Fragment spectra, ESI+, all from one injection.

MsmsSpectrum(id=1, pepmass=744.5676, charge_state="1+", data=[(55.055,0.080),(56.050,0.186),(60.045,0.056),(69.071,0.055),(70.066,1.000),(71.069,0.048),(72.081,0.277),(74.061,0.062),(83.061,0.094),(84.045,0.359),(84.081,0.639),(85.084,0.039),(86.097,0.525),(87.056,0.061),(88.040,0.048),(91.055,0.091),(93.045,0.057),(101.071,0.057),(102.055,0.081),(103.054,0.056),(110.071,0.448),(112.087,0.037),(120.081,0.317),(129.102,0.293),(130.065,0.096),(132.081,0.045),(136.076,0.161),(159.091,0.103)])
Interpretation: Small ions: 159.091 C10H11N2+, 130.065 C9H8N+, 120.081 C8H10N+, 110.071 C5H8N3+, 103.054 C8H7+, 102.055 C4H8NO2+, 101.071 C4H9N2O+, 93.045 C5H5N2+, 91.055 C7H7+, 87.056 C3H7N2O+, 86.097 C5H12N+, 84.081 C5H10N+, 84.045 C4H6NO+, 83.061 C4H7N2+, 74.061 C3H8NO+, 72.081 C4H10N+, 70.066 C4H8N+, 69.071 C5H9+, 60.045 C2H6NO+, 56.050 C3H6N+, 55.055 C4H7+. Formula: undetermined. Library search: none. tR 360 s.

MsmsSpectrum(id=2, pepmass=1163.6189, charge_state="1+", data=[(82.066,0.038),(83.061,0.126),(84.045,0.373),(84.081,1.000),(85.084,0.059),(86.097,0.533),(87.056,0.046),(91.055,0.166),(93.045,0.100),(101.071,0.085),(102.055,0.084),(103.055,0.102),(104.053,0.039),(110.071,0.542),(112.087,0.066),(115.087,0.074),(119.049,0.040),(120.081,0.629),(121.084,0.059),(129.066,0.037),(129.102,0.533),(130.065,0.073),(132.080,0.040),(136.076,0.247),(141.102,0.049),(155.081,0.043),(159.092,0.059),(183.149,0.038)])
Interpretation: Small ions: 159.092 C10H11N2+, 130.065 C9H8N+, 120.081 C8H10N+, 115.087 C5H11N2O+, 112.087 C5H10N3+, 110.071 C5H8N3+, 103.055 C8H7+, 102.055 C4H8NO2+, 101.071 C4H9N2O+, 93.045 C5H5N2+, 91.055 C7H7+, 86.097 C5H12N+, 84.081 C5H10N+, 84.045 C4H6NO+, 83.061 C4H7N2+. Formula: undetermined. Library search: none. tR 361 s.

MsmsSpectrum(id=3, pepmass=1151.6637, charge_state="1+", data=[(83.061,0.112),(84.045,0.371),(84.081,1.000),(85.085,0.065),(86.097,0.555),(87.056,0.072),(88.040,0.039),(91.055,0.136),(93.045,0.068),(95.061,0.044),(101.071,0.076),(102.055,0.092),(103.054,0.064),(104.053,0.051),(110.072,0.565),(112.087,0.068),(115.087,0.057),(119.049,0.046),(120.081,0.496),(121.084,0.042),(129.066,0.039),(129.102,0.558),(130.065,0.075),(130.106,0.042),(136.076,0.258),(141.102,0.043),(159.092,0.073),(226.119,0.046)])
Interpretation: Small ions: 159.092 C10H11N2+, 130.065 C9H8N+, 120.081 C8H10N+, 115.087 C5H11N2O+, 112.087 C5H10N3+, 110.072 C5H8N3+, 103.054 C8H7+, 102.055 C4H8NO2+, 101.071 C4H9N2O+, 93.045 C5H5N2+, 91.055 C7H7+, 87.056 C3H7N2O+, 86.097 C5H12N+, 84.081 C5H10N+, 84.045 C4H6NO+, 83.061 C4H7N2+. Formula: undetermined. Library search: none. tR 363 s.

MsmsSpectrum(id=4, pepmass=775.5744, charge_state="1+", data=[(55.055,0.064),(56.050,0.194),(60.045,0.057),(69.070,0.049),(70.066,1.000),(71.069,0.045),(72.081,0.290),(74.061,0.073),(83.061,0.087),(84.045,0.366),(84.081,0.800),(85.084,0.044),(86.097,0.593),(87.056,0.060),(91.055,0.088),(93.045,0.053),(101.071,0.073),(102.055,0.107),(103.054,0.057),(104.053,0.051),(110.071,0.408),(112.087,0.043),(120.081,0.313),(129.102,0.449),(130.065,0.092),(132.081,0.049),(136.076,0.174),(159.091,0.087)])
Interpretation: Small ions: 159.091 C10H11N2+, 130.065 C9H8N+, 120.081 C8H10N+, 110.071 C5H8N3+, 103.054 C8H7+, 102.055 C4H8NO2+, 101.071 C4H9N2O+, 93.045 C5H5N2+, 91.055 C7H7+, 87.056 C3H7N2O+, 86.097 C5H12N+, 84.081 C5H10N+, 84.045 C4H6NO+, 83.061 C4H7N2+, 74.061 C3H8NO+, 72.081 C4H10N+, 70.066 C4H8N+, 60.045 C2H6NO+, 56.050 C3H6N+, 55.055 C4H7+. Formula: undetermined. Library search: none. tR 363 s.

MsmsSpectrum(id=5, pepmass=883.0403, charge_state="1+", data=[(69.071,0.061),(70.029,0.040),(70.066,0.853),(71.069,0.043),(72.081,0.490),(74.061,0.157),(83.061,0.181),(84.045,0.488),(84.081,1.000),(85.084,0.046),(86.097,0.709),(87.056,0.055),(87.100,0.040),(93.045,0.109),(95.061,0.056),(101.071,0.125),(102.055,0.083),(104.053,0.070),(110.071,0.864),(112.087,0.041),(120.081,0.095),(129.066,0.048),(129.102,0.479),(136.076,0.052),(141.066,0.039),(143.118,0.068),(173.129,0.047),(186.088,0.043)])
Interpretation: Small ions: 136.076 C8H10NO+, 120.081 C8H10N+, 110.071 C5H8N3+, 102.055 C4H8NO2+, 101.071 C4H9N2O+, 95.061 C5H7N2+, 93.045 C5H5N2+, 87.056 C3H7N2O+, 86.097 C5H12N+, 84.081 C5H10N+, 84.045 C4H6NO+, 83.061 C4H7N2+, 74.061 C3H8NO+, 72.081 C4H10N+, 70.066 C4H8N+, 69.071 C5H9+. Formula: undetermined. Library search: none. tR 368 s.

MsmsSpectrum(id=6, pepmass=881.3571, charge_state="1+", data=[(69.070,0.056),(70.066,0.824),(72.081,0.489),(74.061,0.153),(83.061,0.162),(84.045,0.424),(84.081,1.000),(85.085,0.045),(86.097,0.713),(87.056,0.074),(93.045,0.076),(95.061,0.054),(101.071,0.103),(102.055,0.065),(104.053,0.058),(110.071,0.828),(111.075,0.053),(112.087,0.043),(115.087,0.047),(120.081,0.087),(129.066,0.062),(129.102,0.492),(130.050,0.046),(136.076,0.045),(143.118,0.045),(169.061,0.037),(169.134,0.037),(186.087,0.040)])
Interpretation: Small ions: 129.066 C5H9N2O2+, 120.081 C8H10N+, 110.071 C5H8N3+, 102.055 C4H8NO2+, 101.071 C4H9N2O+, 95.061 C5H7N2+, 93.045 C5H5N2+, 87.056 C3H7N2O+, 86.097 C5H12N+, 84.081 C5H10N+, 84.045 C4H6NO+, 83.061 C4H7N2+, 74.061 C3H8NO+, 72.081 C4H10N+, 70.066 C4H8N+, 69.070 C5H9+. Formula: undetermined. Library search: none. tR 368 s.

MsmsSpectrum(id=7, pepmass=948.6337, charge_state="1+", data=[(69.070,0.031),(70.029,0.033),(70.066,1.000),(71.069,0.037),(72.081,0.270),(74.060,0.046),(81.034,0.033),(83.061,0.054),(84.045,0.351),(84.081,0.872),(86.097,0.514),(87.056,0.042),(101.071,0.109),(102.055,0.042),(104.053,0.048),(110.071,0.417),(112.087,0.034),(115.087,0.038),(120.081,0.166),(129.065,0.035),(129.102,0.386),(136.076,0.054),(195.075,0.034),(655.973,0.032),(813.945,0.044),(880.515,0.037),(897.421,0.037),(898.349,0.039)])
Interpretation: Small ions: 120.081 C8H10N+, 110.071 C5H8N3+, 101.071 C4H9N2O+, 86.097 C5H12N+, 84.081 C5H10N+, 84.045 C4H6NO+, 83.061 C4H7N2+, 72.081 C4H10N+, 70.066 C4H8N+. Formula: undetermined. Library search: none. tR 370 s.

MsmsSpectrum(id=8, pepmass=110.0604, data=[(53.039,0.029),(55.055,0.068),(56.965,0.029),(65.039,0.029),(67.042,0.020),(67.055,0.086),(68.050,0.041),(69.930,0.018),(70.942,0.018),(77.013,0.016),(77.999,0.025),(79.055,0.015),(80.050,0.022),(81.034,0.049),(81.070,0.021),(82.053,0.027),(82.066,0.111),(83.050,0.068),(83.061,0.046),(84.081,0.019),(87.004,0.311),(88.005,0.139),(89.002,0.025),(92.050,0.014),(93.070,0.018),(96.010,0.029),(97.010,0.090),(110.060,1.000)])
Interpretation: Composition C6H8NO+; not identified further. This scan alone may not settle the call. tR 450 s.

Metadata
Sample origin: Mus musculus
Acquired on: Q Exactive Plus
Preparation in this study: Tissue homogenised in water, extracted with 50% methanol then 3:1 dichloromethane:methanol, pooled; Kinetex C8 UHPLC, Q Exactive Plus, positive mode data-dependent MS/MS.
Material: liver
Time: 17 days after infection
Health: acute Chagas disease
Treatment: infected, benznidazole
Strain: C3H/HeJ
Method: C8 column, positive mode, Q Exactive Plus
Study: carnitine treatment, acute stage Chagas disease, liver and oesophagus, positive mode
